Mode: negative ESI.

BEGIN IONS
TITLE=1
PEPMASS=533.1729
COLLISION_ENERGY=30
191.056 999 C7H11O6-
END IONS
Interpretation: Tentative composition C19H33O17-. This scan alone may not settle the call. Observed at 0.8 min.

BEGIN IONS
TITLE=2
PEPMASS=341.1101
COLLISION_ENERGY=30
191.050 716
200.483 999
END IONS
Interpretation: Tentative composition C12H21O11-. This scan alone may not settle the call. Much of the strong signal is not assigned to this ion. Observed at 0.8 min.

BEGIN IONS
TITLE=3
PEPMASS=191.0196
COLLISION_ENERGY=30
108.021 53
109.029 53
111.008 999 C5H3O3- (loss of CH4O4)
END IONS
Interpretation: [M-H]- of C6H8O7; a weak lead is Citric acid, O=C(O)CC(O)(CC(=O)O)C(=O)O or something close to it. Observed at 0.8 min.
Chance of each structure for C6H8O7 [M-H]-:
- Citric acid, O=C(O)CC(O)(CC(=O)O)C(=O)O: 0.48
- Glucaro-1,4-lactone, O=C1OC(C(O)C(=O)O)C(O)C1O: 0.08
- Isocitric acid, O=C(O)CC(C(=O)O)C(O)C(=O)O: 0.04
- something else: 0.40

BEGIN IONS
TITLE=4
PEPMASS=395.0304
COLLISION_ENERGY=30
135.933 334
153.019 999 C7H5O4-
END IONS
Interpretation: Likely formula C13H16O12S ([M-H]-, ion C13H15O12S-). This scan alone may not settle the call. Observed at 0.8 min.

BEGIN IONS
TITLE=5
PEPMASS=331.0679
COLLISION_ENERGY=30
125.024 456 C6H5O3-
149.996 350
168.006 999 C7H4O5-•
END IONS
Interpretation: Likely formula C13H16O10 ([M-H]-, ion C13H15O10-). Observed at 0.9 min.

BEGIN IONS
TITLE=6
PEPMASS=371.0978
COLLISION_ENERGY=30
107.360 82
135.043 168
191.056 999 C7H11O6-
209.055 224
END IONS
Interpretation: Tentative composition C16H19O10-. Another ion of the same compound would help confirm this. Observed at 0.9 min.

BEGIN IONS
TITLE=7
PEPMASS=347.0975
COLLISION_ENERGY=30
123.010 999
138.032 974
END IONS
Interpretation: Composition C14H19O10-; not identified further. This scan alone may not settle the call. Observed at 0.9 min.

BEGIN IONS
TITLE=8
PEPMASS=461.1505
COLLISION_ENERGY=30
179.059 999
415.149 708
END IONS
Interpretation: Tentative composition C16H29O15-. This scan alone may not settle the call. Much of the strong signal is not assigned to this ion. Observed at 0.9 min.

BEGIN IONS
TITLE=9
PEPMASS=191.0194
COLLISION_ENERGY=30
111.009 999 C5H3O3- (loss of CH4O4)
111.043 187
127.042 237
END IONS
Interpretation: [M-H]- of C6H8O7; a weak lead is Citric acid, O=C(O)CC(O)(CC(=O)O)C(=O)O or something close to it. Observed at 1.0 min.
Chance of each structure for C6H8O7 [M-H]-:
- Citric acid, O=C(O)CC(O)(CC(=O)O)C(=O)O: 0.48
- something else: 0.52

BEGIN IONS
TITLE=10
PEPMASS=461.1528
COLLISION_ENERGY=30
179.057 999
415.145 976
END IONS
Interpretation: Tentative composition C16H29O15-. This scan alone may not settle the call. Observed at 1.0 min.

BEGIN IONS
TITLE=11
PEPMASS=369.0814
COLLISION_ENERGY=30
135.044 346 C8H7O2-
179.174 74
207.050 999 C7H11O7-
END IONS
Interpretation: Likely formula C16H18O10 ([M-H]-, ion C16H17O10-). Observed at 1.0 min.
Chance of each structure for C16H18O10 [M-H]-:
- O=C(C=Cc1ccc(O)c(O)c1)OC1CC(O)(C(=O)O)C(O)C(O)C1O: 0.21
- O=C(C=Cc1ccc(O)c(O)c1)OC1C(O)C(O)CC(O)(C(=O)O)C1O (in silico): 0.09
- something else: 0.70

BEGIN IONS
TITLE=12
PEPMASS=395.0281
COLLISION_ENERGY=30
153.019 999 C7H5O4-
241.003 598 C6H9O8S-
END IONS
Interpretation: Composition C13H15O12S-; not identified further. Observed at 1.0 min.

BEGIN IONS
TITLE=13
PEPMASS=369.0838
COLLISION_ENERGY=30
135.046 736 C8H7O2-
207.052 999 C7H11O7-
END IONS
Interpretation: Likely formula C16H18O10 ([M-H]-, ion C16H17O10-). Observed at 1.0 min.
Chance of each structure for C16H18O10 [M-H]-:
- O=C(C=Cc1ccc(O)c(O)c1)OC1CC(O)(C(=O)O)C(O)C(O)C1O: 0.22
- O=C(C=Cc1ccc(O)c(O)c1)OC1C(O)C(O)CC(O)(C(=O)O)C1O (in silico): 0.07
- something else: 0.71

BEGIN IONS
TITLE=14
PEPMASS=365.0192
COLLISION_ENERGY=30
153.021 846
210.992 999 C5H7O7S-
END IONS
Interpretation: Composition C12H13O11S-; not identified further. Observed at 1.0 min.

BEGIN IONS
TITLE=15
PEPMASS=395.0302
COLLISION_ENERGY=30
153.019 999 C7H5O4-
241.002 323 C6H9O8S-
END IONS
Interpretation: Composition C13H15O12S-; not identified further. Observed at 1.0 min.

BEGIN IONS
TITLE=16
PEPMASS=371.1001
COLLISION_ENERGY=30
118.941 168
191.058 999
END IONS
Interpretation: Composition C16H19O10-; not identified further. This scan alone may not settle the call. Observed at 1.0 min.

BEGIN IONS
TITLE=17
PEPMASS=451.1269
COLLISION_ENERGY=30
245.084 494
289.071 999 C15H13O6-
301.332 406
END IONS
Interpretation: [M-H]- of C21H24O11; a weak lead is Catechin 7-O-glucopyranoside, OCC1OC(Oc2cc(O)c3c(c2)OC(c2ccc(O)c(O)c2)C(O)C3)C(O)C(O)C1O or something close to it. Likely class: Flavonoids. This scan alone may not settle the call. Observed at 1.1 min.
Chance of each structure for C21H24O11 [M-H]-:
- Catechin 7-O-glucopyranoside, OCC1OC(Oc2cc(O)c3c(c2)OC(c2ccc(O)c(O)c2)C(O)C3)C(O)C(O)C1O: 0.38
- Catechin-5-O-glucoside, OCC1OC(Oc2cc(O)cc3c2CC(O)C(c2ccc(O)c(O)c2)O3)C(O)C(O)C1O: 0.12
- Catechin 4'-O-glucopyranoside, OCC1OC(Oc2ccc(C3Oc4cc(O)cc(O)c4CC3O)cc2O)C(O)C(O)C1O: 0.04
- Catechin 3'-glucoside, OCC1OC(Oc2cc(C3Oc4cc(O)cc(O)c4CC3O)ccc2O)C(O)C(O)C1O: 0.03
- OCC1OC(CO)(OC2Cc3c(O)cc(O)cc3OC2c2ccc(O)c(O)c2)C(O)C1O: 0.03
- something else: 0.40

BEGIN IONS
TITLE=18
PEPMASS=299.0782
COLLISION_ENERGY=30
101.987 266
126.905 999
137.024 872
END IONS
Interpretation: Tentative composition C13H15O8-. Another ion of the same compound would help confirm this. Much of the strong signal is not assigned to this ion. Observed at 1.1 min.

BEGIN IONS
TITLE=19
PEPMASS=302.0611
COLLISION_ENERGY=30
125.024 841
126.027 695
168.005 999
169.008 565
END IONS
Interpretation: Composition C12H13O9-; not identified further. The selected precursor is its M+1 isotope peak. Observed at 1.1 min.

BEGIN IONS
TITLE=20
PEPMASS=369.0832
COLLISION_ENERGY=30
135.044 851 C8H7O2-
179.036 562 C9H7O4-
207.051 999 C7H11O7-
END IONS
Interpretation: Likely formula C16H18O10 ([M-H]-, ion C16H17O10-). Observed at 1.2 min.
Chance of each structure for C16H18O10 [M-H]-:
- O=C(C=Cc1ccc(O)c(O)c1)OC1CC(O)(C(=O)O)C(O)C(O)C1O: 0.21
- O=C(C=Cc1ccc(O)c(O)c1)OC1C(O)C(O)CC(O)(C(=O)O)C1O (in silico): 0.09
- something else: 0.70

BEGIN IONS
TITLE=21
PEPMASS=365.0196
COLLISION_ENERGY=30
109.030 364 C6H5O2-
118.823 169
153.019 999 C7H5O4-
210.992 787 C5H7O7S-
END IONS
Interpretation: Composition C12H13O11S-; not identified further. This scan alone may not settle the call. Observed at 1.2 min.

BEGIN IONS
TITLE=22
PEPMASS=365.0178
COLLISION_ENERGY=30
153.019 999 C7H5O4-
210.993 550
END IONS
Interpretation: Composition C12H13O11S-; not identified further. Observed at 1.2 min.

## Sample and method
Organism or sample type: Ipomoea batatas
MS platform: Shimadzu LCMS-9030
Strain: Bellevue
Method: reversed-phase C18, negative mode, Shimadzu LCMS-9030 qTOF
Material: leaves
Extract: 80% methanol
Run details: number: 2
Study: Metabolomic profiles of sweet potato (Ipomoea batatas) cultivars: Insights into biochemical differences
Repository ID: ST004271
